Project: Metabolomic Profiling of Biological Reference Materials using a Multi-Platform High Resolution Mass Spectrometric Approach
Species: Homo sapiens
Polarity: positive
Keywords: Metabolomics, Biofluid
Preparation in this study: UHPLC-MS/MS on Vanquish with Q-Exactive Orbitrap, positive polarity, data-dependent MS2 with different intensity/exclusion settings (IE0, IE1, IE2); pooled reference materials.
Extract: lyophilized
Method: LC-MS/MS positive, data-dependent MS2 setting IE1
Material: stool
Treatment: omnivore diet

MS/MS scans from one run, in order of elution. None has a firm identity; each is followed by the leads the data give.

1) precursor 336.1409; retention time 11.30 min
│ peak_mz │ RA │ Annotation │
│ 124.076 │ 0.10 │ C7H10NO+ │
│ 125.079 │ 0.06 │  │
│ 130.055 │ 0.02 │  │
│ 151.058 │ 0.02 │  │
│ 236.125 │ 0.03 │ C11H19NNaO3+ │
│ 275.175 │ 0.02 │  │
│ 318.132 │ 0.13 │ C15H21NNaO5+ (loss of H2O) │
│ 319.137 │ 0.05 │  │
│ 336.141 │ 1.00 │ C15H23NNaO6+ precursor │
Interpretation: Tentative composition C15H23NNaO6+. Another ion of the same compound would help confirm this.

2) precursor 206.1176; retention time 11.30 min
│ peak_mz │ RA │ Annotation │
│ 116.052 │ 0.12 │  │
│ 120.081 │ 0.09 │ C8H10N+ (loss of C4H6O2) │
│ 160.112 │ 1.00 │ C11H14N+ (loss of CH2O2) │
│ 183.073 │ 0.13 │  │
│ 192.079 │ 0.04 │  │
│ 206.117 │ 0.96 │ C12H16NO2+ precursor │
Interpretation: Likely formula C12H15NO2 ([M+H]+, ion C12H16NO2+). Class: Carboxylic acids and derivatives.
Candidates, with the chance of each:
3-phenyl-2-(prop-1-en-2-ylamino)propanoic acid, C=C(C)NC(Cc1ccccc1)C(=O)O as [M+H]+ 0.07
3-phenyl-2-(prop-2-enylamino)propanoic acid, C=CCNC(Cc1ccccc1)C(=O)O as [M+H]+ 0.06
2-(2-hydroxypropylamino)-3-phenylpropanoic acid, CC(O)CNC(Cc1ccccc1)C(=O)O as [M+H-H2O]+ 0.06
2-(cyclopropylamino)-3-phenylpropanoic acid, O=C(O)C(Cc1ccccc1)NC1CC1 as [M+H]+ 0.04
something else 0.77

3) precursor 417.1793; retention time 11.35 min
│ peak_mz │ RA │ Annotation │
│ 107.049 │ 0.31 │ C7H7O+ │
│ 188.071 │ 0.18 │ C11H10NO2+ │
│ 294.112 │ 1.00 │ C18H16NO3+ │
│ 311.139 │ 0.06 │ C18H19N2O3+ │
│ 399.175 │ 0.06 │  │
│ 400.154 │ 0.23 │ C25H22NO4+ (loss of NH3) │
│ 417.185 │ 0.04 │ C25H25N2O4+ precursor │
Interpretation: Likely formula C25H24N2O4 ([M+H]+, ion C25H25N2O4+).

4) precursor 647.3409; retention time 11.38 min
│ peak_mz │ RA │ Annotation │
│ 58.028 │ 0.05 │ C2H4NO+ │
│ 71.926 │ 0.05 │  │
│ 232.094 │ 0.13 │ C11H15NNaO3+ │
│ 313.153 │ 0.04 │ C16H22N2NaO3+ │
│ 325.154 │ 0.04 │ C19H21N2O3+ │
│ 345.177 │ 0.05 │ C14H25N4O6+ │
│ 365.148 │ 0.06 │ C19H22N2NaO4+ │
│ 397.173 │ 0.17 │  │
│ 446.242 │ 0.07 │  │
│ 490.229 │ 0.16 │ C26H33N3NaO5+ │
│ 522.257 │ 0.98 │ C27H37N3NaO6+ │
│ 615.312 │ 0.10 │  │
│ 647.342 │ 1.00 │ C34H48N4NaO7+ precursor │
Interpretation: Likely formula C34H48N4O7 ([M+Na]+, ion C34H48N4NaO7+). Class: Tetrapyrroles and derivatives. Another ion of the same compound would help confirm this.

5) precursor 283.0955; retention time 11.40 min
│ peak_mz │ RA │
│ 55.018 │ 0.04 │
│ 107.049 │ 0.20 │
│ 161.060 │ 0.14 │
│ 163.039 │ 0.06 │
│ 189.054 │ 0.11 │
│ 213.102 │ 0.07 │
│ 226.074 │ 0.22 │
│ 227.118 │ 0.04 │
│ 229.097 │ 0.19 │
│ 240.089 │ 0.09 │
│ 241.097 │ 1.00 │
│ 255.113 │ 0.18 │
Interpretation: Ranked ion formulas (unconfirmed): C12H16ClN4O2+ 0.56; C9H19N2O6S+ 0.12. Top candidate: [M+H]+ of C12H15ClN4O2. Under C12H16ClN4O2+: fragments: 240.089 C11H15ClN3O+, 226.074 C10H13ClN3O+, 189.054 C6H10ClN4O+, 163.039 C4H8ClN4O+, 107.049 C7H7O+, 55.018 C3H3O+.

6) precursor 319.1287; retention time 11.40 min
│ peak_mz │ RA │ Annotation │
│ 136.076 │ 0.12 │ C8H10NO+ │
│ 138.091 │ 0.14 │ C8H12NO+ │
│ 148.076 │ 0.49 │ C9H10NO+ │
│ 166.086 │ 1.00 │ C9H12NO2+ │
│ 188.070 │ 0.08 │ C11H10NO2+ │
│ 194.081 │ 0.19 │ C10H12NO3+ │
│ 231.149 │ 0.21 │ C14H19N2O+ (loss of C2O4) │
│ 256.096 │ 0.30 │ C15H14NO3+ (loss of CH5NO2) │
│ 259.144 │ 0.05 │  │
│ 273.159 │ 0.42 │  │
│ 284.091 │ 0.11 │ C16H14NO4+ (loss of H2O + NH3) │
│ 291.170 │ 0.17 │  │
│ 301.154 │ 0.14 │  │
│ 302.102 │ 0.27 │ C16H16NO5+ (loss of NH3) │
Interpretation: Tentative composition C16H19N2O5+.

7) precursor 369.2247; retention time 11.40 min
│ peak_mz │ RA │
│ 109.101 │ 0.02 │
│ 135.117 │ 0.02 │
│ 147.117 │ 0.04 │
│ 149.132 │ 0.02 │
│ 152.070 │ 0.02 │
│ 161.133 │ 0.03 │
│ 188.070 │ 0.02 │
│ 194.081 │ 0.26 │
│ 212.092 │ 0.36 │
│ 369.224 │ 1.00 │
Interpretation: Small ions: 161.133 C12H17+, 147.117 C11H15+, 135.117 C10H15+, 109.101 C8H13+.

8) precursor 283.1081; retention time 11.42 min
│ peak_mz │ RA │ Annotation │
│ 107.048 │ 0.04 │  │
│ 213.102 │ 0.05 │ C13H13N2O+ (loss of C3H2O2) │
│ 226.073 │ 0.19 │ C13H10N2O2+• │
│ 227.118 │ 0.04 │ C14H15N2O+ (loss of C2O2) │
│ 229.097 │ 0.18 │ C13H13N2O2+ (loss of C3H2O) │
│ 240.089 │ 0.10 │  │
│ 241.097 │ 1.00 │ C14H13N2O2+ (loss of C2H2O) │
│ 255.113 │ 0.16 │ C15H15N2O2+ (loss of CO) │
│ 283.108 │ 0.40 │ C16H15N2O3+ precursor │
Interpretation: Tentative composition C16H15N2O3+. The call may need more than this one scan.
